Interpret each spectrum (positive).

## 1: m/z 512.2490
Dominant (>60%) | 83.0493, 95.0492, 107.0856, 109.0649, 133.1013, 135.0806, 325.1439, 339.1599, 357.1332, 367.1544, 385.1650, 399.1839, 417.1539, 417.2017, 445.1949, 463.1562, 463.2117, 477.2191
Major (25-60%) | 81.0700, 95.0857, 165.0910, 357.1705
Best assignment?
Composition C25H38NO10+; not identified further. This scan alone may not settle the call. Estimated probability 0.96. Observed at 443 s.
Fragment ions: m/z 445.1949 C20H31NO10+•; m/z 417.1539 C22H25O8+ loss of C3H13NO2; m/z 385.1650 C22H25O6+ loss of C3H13NO4; m/z 367.1544 C22H23O5+ loss of C3H15NO5; m/z 165.0910 C10H13O2+; m/z 135.0806 C9H11O+; m/z 133.1013 C10H13+; m/z 109.0649 C7H9O+; m/z 107.0856 C8H11+; m/z 95.0857 C7H11+; m/z 95.0492 C6H7O+; m/z 83.0493 C5H7O+; m/z 81.0700 C6H9+

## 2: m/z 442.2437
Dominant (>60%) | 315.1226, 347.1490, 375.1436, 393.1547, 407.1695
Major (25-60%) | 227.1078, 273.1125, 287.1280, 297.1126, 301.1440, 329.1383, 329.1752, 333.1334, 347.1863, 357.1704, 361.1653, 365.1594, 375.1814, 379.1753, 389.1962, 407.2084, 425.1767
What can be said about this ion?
Likely formula C22H32O8 ([M+NH4]+, ion C22H36NO8+). Much of the strong signal is not assigned to this ion. Observed at 463 s.

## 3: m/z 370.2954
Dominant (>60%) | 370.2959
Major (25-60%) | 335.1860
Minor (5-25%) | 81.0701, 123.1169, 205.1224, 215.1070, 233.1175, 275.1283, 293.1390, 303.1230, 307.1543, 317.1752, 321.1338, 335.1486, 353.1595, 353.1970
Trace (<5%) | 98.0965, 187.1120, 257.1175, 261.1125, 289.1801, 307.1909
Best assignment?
Tentative composition C21H40NO4+. Observed at 448 s.

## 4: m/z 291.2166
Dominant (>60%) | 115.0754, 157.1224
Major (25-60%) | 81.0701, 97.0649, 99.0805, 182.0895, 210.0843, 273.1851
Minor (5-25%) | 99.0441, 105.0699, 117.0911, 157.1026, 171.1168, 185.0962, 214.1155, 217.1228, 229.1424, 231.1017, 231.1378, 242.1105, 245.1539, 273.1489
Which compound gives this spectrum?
Tentative composition C15H31O5+. This scan alone may not settle the call. Estimated probability 0.74. Observed at 450 s.
Fragment ions: m/z 157.1224 C9H17O2+ loss of C6H14O3; m/z 117.0911 C6H13O2+ loss of C9H18O3; m/z 115.0754 C6H11O2+ loss of C9H20O3; m/z 105.0699 C8H9+ loss of C7H22O5; m/z 99.0805 C6H11O+ loss of C9H20O4; m/z 99.0441 C5H7O2+ loss of C10H24O3; m/z 97.0649 C6H9O+ loss of C9H22O4; m/z 81.0701 C6H9+

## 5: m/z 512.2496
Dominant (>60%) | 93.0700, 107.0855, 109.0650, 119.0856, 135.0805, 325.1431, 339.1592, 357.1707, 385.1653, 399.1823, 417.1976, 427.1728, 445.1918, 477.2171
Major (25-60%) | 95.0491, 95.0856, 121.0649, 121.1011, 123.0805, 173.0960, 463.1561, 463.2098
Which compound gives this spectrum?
Likely formula C25H34O10 ([M+NH4]+, ion C25H38NO10+). Estimated probability 0.96. Observed at 464 s.
Fragment ions: m/z 385.1653 C22H25O6+ loss of C3H13NO4; m/z 173.0960 C12H13O+; m/z 135.0805 C9H11O+; m/z 123.0805 C8H11O+; m/z 121.1011 C9H13+; m/z 121.0649 C8H9O+; m/z 119.0856 C9H11+; m/z 109.0650 C7H9O+; m/z 107.0855 C8H11+; m/z 95.0856 C7H11+; m/z 95.0491 C6H7O+; m/z 93.0700 C7H9+

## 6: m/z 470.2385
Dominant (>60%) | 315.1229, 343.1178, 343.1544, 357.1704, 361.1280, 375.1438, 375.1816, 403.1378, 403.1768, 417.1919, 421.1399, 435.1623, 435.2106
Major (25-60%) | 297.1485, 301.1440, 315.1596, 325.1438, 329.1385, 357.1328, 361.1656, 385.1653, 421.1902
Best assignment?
Likely formula C23H32O9 ([M+NH4]+, ion C23H36NO9+). Much of the strong signal is not assigned to this ion. Observed at 444 s.

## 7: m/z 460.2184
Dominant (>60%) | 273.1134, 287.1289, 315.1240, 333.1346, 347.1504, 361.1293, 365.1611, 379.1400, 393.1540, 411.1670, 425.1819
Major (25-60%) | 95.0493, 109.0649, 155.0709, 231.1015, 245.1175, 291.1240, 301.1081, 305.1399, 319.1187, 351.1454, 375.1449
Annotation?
Likely formula C21H30O10 ([M+NH4]+, ion C21H34NO10+). Estimated probability 0.88. Observed at 441 s.
Fragment ions: m/z 425.1819 C21H29O9+ loss of H2O + NH3; m/z 393.1540 C20H25O8+ loss of CH9NO2; m/z 379.1400 C19H23O8+ loss of C2H11NO2; m/z 375.1449 C20H23O7+ loss of CH11NO3; m/z 361.1293 C19H21O7+ loss of C2H13NO3; m/z 245.1175 C15H17O3+; m/z 231.1015 C14H15O3+; m/z 155.0709 C8H11O3+; m/z 109.0649 C7H9O+; m/z 95.0493 C6H7O+

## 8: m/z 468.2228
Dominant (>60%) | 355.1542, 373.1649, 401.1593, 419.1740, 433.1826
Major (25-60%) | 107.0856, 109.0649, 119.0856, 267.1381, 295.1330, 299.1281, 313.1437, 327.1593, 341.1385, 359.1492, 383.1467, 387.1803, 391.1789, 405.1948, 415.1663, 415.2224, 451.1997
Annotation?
Likely formula C23H30O9 ([M+NH4]+, ion C23H34NO9+). Estimated probability 0.97. Observed at 438 s.
Fragment ions: m/z 401.1593 C22H25O7+ loss of CH9NO2; m/z 387.1803 C22H27O6+ loss of CH7NO3; m/z 373.1649 C21H25O6+ loss of C2H9NO3; m/z 359.1492 C20H23O6+ loss of C3H11NO3; m/z 355.1542 C21H23O5+ loss of C2H11NO4; m/z 341.1385 C20H21O5+ loss of C3H13NO4; m/z 327.1593 C20H23O4+ loss of C3H11NO5; m/z 119.0856 C9H11+; m/z 109.0649 C7H9O+; m/z 107.0856 C8H11+

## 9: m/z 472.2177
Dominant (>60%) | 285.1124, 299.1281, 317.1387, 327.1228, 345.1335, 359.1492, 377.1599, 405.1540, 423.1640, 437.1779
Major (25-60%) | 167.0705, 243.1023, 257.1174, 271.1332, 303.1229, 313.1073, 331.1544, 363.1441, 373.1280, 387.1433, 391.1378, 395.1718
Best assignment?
Likely formula C22H30O10 ([M+NH4]+, ion C22H34NO10+). Estimated probability 0.97. Observed at 440 s.
Fragment ions: m/z 405.1540 C21H25O8+ loss of CH9NO2; m/z 387.1433 C21H23O7+ loss of CH11NO3; m/z 377.1599 C20H25O7+ loss of C2H9NO3; m/z 373.1280 C20H21O7+ loss of C2H13NO3; m/z 363.1441 C19H23O7+ loss of C3H11NO3; m/z 359.1492 C20H23O6+ loss of C2H11NO4; m/z 345.1335 C19H21O6+ loss of C3H13NO4; m/z 331.1544 C19H23O5+ loss of C3H11NO5; m/z 327.1228 C19H19O5+ loss of C3H15NO5; m/z 257.1174 C16H17O3+; m/z 243.1023 C15H15O3+; m/z 167.0705 C9H11O3+

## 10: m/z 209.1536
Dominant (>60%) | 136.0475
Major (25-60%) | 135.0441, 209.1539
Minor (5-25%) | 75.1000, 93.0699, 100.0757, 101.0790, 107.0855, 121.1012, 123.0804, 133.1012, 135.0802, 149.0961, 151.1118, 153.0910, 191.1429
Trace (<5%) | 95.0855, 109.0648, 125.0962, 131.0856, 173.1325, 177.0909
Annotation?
Likely formula C13H20O2 ([M+H]+, ion C13H21O2+). Observed at 446 s.

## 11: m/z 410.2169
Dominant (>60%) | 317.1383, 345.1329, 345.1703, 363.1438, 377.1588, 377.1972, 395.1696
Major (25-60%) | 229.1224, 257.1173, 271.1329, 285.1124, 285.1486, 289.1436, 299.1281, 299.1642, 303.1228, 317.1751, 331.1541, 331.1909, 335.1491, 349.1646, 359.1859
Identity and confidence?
Likely formula C21H28O7 ([M+NH4]+, ion C21H32NO7+). This scan alone may not settle the call. Estimated probability 0.92. Observed at 459 s.
Fragment ions: m/z 349.1646 C19H25O6+ loss of C2H7NO; m/z 345.1703 C20H25O5+ loss of CH7NO2; m/z 335.1491 C18H23O6+ loss of C3H9NO; m/z 331.1909 C20H27O4+ loss of CH5NO3; m/z 331.1541 C19H23O5+ loss of C2H9NO2; m/z 317.1751 C19H25O4+ loss of C2H7NO3; m/z 317.1383 C18H21O5+ loss of C3H11NO2; m/z 299.1642 C19H23O3+ loss of C2H9NO4; m/z 299.1281 C18H19O4+ loss of C3H13NO3; m/z 289.1436 C17H21O4+ loss of C4H11NO3; m/z 285.1486 C18H21O3+ loss of C3H11NO4; m/z 229.1224 C15H17O2+ loss of C6H15NO5

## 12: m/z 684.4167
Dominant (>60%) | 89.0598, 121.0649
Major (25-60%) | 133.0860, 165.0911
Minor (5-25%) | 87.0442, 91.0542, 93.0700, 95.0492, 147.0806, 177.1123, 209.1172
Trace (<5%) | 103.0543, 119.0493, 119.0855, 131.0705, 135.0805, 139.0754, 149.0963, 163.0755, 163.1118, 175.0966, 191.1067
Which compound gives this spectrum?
[M+NH4]+ of C32H58O14; best candidate, uncertain: OCCOCCOCCOCCOCCOCCOCCOCCOCCOCCOCCOCCOCCOc1ccccc1. Estimated probability 0.61. Observed at 442 s.
Fragment ions: m/z 209.1172 C12H17O3+; m/z 177.1123 C8H17O4+; m/z 165.0911 C10H13O2+; m/z 149.0963 C10H13O+; m/z 147.0806 C10H11O+; m/z 133.0860 C6H13O3+; m/z 131.0705 C6H11O3+; m/z 121.0649 C8H9O+; m/z 95.0492 C6H7O+; m/z 93.0700 C7H9+; m/z 91.0542 C7H7+; m/z 89.0598 C4H9O2+; m/z 87.0442 C4H7O2+
Ranked candidates for C32H58O14 [M+NH4]+: OCCOCCOCCOCCOCCOCCOCCOCCOCCOCCOCCOCCOCCOc1ccccc1 0.61; something else 0.39

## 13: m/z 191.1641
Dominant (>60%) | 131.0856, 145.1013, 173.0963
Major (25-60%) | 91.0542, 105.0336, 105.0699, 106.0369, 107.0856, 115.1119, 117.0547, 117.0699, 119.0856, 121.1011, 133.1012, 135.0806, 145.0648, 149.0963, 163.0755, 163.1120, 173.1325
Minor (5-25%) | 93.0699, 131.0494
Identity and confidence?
Likely formula C10H22O3 ([M+H]+, ion C10H23O3+). Observed at 438 s.

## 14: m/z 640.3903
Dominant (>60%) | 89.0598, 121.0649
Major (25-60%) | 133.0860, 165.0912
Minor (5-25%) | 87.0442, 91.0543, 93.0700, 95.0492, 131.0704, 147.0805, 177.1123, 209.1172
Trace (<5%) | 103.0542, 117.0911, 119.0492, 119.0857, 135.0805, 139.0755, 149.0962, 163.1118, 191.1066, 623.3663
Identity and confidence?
Likely OCCOCCOCCOCCOCCOCCOCCOCCOCCOCCOCCOCCOc1ccccc1 (C30H54O13, [M+NH4]+). Estimated probability 0.75. Observed at 439 s.
Fragment ions: m/z 209.1172 C12H17O3+ (*CCOCCOCCOc1ccccc1); m/z 177.1123 C8H17O4+ (*CCOCCOCCOCCO); m/z 165.0912 C10H13O2+ (*CCOCCOc1ccccc1); m/z 147.0805 C10H11O+; m/z 133.0860 C6H13O3+ (*CCOCCOCCO); m/z 131.0704 C6H11O3+; m/z 121.0649 C8H9O+ (*CCOc1ccccc1); m/z 95.0492 C6H7O+ (*Oc1ccccc1); m/z 93.0700 C7H9+; m/z 91.0543 C7H7+; m/z 89.0598 C4H9O2+ (*CCOCCO); m/z 87.0442 C4H7O2+
Ranked candidates for C30H54O13 [M+NH4]+: OCCOCCOCCOCCOCCOCCOCCOCCOCCOCCOCCOCCOc1ccccc1 0.75; something else 0.25

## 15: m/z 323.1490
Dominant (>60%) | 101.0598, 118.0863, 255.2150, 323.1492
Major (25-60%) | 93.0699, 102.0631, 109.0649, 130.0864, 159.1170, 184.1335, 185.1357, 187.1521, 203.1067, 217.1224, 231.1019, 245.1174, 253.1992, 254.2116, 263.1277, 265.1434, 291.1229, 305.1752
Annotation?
Likely formula C17H22O6 ([M+H]+, ion C17H23O6+). Estimated probability 0.72. Observed at 463 s.
Fragment ions: m/z 323.1492 C17H23O6+ (precursor); m/z 291.1229 C16H19O5+ loss of CH4O; m/z 265.1434 C15H21O4+ loss of C2H2O2; m/z 263.1277 C15H19O4+ loss of C2H4O2; m/z 245.1174 C15H17O3+ loss of C2H6O3; m/z 231.1019 C14H15O3+ loss of C3H8O3; m/z 217.1224 C14H17O2+ loss of C3H6O4; m/z 203.1067 C13H15O2+ loss of C4H8O4; m/z 159.1170 C12H15+ loss of C5H8O6; m/z 109.0649 C7H9O+; m/z 101.0598 C5H9O2+; m/z 93.0699 C7H9+

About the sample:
Source given for the study: environmental samples
MS platform: Q Exactive
Study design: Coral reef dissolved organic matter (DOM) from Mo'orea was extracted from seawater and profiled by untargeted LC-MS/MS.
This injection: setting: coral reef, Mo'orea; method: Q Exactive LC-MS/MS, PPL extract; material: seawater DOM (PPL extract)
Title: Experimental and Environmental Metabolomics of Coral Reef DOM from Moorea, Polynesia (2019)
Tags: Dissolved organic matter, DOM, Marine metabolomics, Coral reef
